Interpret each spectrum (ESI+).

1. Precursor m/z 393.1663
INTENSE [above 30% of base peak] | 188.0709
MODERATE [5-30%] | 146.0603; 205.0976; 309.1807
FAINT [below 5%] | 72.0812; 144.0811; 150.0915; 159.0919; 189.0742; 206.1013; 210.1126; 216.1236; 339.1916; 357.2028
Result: Tentative formulas, best first: C19H25N2O7+ (score 0.53, explains 88%). Top candidate: [M+H]+ of C19H24N2O7. Under C19H25N2O7+: fragments: 309.1807 C16H25N2O4+, 205.0976 C11H13N2O2+, 188.0709 C11H10NO2+, 146.0603 C9H8NO+. Retention time: 1.2 min.

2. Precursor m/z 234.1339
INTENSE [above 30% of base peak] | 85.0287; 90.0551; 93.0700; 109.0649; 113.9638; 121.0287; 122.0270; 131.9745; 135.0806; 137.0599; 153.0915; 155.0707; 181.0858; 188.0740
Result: Composition C10H20NO5+; not identified further. A better scan would help confirm this. Retention time: 1.1 min.

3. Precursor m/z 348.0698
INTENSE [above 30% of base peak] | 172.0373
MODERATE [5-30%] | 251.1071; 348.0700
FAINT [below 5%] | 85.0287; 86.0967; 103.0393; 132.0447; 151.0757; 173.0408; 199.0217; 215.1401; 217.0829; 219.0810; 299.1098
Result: Precursor loses C6H8O6 to 172.0373. Assigned ions: 172.0373 C8H7NNaO2+, 85.0287 C4H5O2+. Ion C14H15NNaO8+, likely [M+Na]+ of C14H15NO8; structure open. Retention time: 1.1 min.
Chance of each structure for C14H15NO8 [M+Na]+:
Dihyroxy-1H-indole glucuronide I, O=C(O)C1OC(Oc2cc3[nH]ccc3cc2O)C(O)C(O)C1O (0.08)
O=C1Nc2ccccc2C1OC1OC(C(=O)O)C(O)C(O)C1O (in silico) (0.05)
not listed (0.87)

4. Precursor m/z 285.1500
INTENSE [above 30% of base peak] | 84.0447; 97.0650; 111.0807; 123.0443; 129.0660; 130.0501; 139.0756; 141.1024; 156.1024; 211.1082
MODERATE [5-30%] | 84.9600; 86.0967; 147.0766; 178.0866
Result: Low-mass fragments fit 86.0967 C5H12N+, 84.0447 C4H6NO+. Retention time: 1.1 min.

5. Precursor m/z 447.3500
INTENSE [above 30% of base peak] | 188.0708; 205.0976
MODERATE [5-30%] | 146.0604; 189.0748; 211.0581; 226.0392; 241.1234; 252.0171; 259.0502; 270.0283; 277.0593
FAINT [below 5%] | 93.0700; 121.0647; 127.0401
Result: Best ion formula, uncertain: C28H47O4+. A better scan would help confirm this. Some main peaks are unassigned, so the spectrum may be mixed. Retention time: 1.1 min.

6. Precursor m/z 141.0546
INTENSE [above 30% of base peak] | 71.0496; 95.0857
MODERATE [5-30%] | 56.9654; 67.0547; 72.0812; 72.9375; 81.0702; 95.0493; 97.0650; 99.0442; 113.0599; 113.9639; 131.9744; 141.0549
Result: Precursor loses CH2O2 to 95.0493, C2H2O3 to 67.0547. Fragment formulas: 95.0493 C6H7O+, 71.0496 C4H7O+, 67.0547 C5H7+. Ion C7H9O3+, likely [M+H]+ of C7H8O3; structure open. Retention time: 1.1 min.

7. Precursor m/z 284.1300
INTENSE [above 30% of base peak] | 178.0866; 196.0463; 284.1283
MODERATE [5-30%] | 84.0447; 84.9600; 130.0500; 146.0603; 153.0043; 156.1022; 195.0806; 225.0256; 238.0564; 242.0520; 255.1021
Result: Best ion formula, uncertain: C17H18NO3+. A better scan would help confirm this. Retention time: 1.1 min.

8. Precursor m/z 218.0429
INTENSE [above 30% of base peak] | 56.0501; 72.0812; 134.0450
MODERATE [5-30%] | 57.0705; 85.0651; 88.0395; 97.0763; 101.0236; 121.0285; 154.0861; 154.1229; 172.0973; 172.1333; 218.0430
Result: Best ion formula, uncertain: C9H9NNaO4+. This ion alone may not settle the call. Retention time: 1.1 min.

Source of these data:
Species: Homo sapiens
Mass spectrometer: Q Exactive
Preparation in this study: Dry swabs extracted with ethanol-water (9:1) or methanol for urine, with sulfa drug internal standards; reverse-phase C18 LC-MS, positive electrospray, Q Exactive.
This injection: material: urine; clinical group: healthy; method: C18 positive ESI, Q Exactive; extract: methanol
Project: Amerindians UrbanizationGradient
MassIVE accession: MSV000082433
